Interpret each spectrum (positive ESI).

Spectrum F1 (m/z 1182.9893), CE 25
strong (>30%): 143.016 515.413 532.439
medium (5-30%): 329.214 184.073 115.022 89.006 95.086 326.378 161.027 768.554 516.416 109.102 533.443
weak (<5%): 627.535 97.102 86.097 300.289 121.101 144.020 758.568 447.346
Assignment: Small ions: 109.102 C8H13+, 95.086 C7H11+.

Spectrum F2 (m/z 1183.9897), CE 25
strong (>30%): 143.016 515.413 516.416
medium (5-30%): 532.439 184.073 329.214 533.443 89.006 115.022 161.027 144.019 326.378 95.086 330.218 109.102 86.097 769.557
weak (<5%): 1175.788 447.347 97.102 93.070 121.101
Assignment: Small ions: 109.102 C8H13+, 95.086 C7H11+, 86.097 C5H12N+.

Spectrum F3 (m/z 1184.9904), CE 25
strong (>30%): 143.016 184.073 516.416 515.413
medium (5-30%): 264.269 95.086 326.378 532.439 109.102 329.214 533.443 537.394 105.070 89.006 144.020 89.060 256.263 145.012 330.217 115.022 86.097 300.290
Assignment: Small ions: 109.102 C8H13+, 105.070 C8H9+, 95.086 C7H11+, 89.060 C4H9O2+, 86.097 C5H12N+.

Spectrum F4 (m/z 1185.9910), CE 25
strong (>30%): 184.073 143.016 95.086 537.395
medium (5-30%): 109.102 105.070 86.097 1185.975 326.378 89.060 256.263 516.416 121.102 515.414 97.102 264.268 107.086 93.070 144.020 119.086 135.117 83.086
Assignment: Small ions: 109.102 C8H13+, 107.086 C8H11+, 105.070 C8H9+, 97.102 C7H13+, 95.086 C7H11+, 93.070 C7H9+, 89.060 C4H9O2+, 86.097 C5H12N+, 83.086 C6H11+.

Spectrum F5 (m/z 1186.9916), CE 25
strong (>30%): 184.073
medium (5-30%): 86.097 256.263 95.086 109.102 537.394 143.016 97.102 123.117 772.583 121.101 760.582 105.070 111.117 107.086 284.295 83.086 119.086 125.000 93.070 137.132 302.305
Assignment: Small ions: 109.102 C8H13+, 107.086 C8H11+, 105.070 C8H9+, 97.102 C7H13+, 95.086 C7H11+, 93.070 C7H9+, 86.097 C5H12N+, 83.086 C6H11+.

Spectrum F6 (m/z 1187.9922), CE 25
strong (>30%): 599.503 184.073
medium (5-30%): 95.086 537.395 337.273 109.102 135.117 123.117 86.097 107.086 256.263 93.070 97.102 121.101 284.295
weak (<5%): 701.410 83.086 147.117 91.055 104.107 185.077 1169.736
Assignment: Small ions: 109.102 C8H13+, 107.086 C8H11+, 97.102 C7H13+, 95.086 C7H11+, 93.070 C7H9+, 86.097 C5H12N+.

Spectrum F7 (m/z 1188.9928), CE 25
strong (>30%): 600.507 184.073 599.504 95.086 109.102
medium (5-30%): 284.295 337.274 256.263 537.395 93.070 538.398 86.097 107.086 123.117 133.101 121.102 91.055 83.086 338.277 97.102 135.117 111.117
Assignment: Small ions: 111.117 C8H15+, 109.102 C8H13+, 107.086 C8H11+, 97.102 C7H13+, 95.086 C7H11+, 93.070 C7H9+, 91.055 C7H7+, 86.097 C5H12N+, 83.086 C6H11+.

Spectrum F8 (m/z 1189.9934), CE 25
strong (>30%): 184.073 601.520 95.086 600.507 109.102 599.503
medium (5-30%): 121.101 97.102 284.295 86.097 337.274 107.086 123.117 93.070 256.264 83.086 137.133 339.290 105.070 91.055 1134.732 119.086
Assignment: Small ions: 109.102 C8H13+, 107.086 C8H11+, 105.070 C8H9+, 97.102 C7H13+, 95.086 C7H11+, 93.070 C7H9+, 91.055 C7H7+, 86.097 C5H12N+, 83.086 C6H11+.

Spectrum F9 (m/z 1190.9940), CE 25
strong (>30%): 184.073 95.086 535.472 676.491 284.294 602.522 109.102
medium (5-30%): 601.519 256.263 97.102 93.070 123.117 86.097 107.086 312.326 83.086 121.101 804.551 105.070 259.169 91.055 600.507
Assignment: Small ions: 109.102 C8H13+, 107.086 C8H11+, 105.070 C8H9+, 97.102 C7H13+, 95.086 C7H11+, 93.070 C7H9+, 91.055 C7H7+, 86.097 C5H12N+, 83.086 C6H11+.

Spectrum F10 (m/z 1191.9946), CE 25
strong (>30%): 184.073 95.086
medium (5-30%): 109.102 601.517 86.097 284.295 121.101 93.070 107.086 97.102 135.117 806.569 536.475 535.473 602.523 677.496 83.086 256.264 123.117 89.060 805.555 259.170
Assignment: Small ions: 109.102 C8H13+, 107.086 C8H11+, 97.102 C7H13+, 95.086 C7H11+, 93.070 C7H9+, 89.060 C4H9O2+, 86.097 C5H12N+, 83.086 C6H11+.

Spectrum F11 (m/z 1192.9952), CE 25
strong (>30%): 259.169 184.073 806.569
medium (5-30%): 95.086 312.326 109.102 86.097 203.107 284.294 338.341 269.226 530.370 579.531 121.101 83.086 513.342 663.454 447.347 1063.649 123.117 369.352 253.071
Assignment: Small ions: 109.102 C8H13+, 95.086 C7H11+, 86.097 C5H12N+, 83.086 C6H11+.

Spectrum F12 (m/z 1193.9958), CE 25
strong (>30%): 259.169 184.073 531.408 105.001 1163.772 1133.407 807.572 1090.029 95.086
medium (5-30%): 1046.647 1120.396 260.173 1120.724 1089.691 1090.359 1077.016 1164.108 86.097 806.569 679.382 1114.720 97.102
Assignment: Small ions: 97.102 C7H13+, 95.086 C7H11+, 86.097 C5H12N+.

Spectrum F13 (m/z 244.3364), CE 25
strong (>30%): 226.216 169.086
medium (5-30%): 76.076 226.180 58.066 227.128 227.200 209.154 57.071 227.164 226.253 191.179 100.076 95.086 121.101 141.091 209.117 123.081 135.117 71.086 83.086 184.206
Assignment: No annotation.

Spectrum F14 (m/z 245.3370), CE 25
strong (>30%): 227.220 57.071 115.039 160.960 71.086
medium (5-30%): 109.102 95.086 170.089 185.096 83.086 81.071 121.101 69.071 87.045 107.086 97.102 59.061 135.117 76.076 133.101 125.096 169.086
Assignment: Unknown.

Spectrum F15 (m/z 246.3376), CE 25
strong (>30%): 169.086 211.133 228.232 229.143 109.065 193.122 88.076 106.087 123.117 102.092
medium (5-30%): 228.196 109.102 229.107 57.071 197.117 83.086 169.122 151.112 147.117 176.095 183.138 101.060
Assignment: Unknown.

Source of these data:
Species: Mus musculus
Mass spectrometer: Thermo Q Exactive Plus Orbitrap
Preparation in this study: Liver homogenized in water, extracted with CHCl3/MeOH with internal standards, phase separation with ammonium acetate; direct infusion ESI positive on Q Exactive Plus, LipidXplorer quantification.
Time: 12 weeks
Dose: 100 mg/kg body weight weekly
Material: liver
Treatment: 500 nm polystyrene microplastic
This injection: condition: 500 nm
Dataset: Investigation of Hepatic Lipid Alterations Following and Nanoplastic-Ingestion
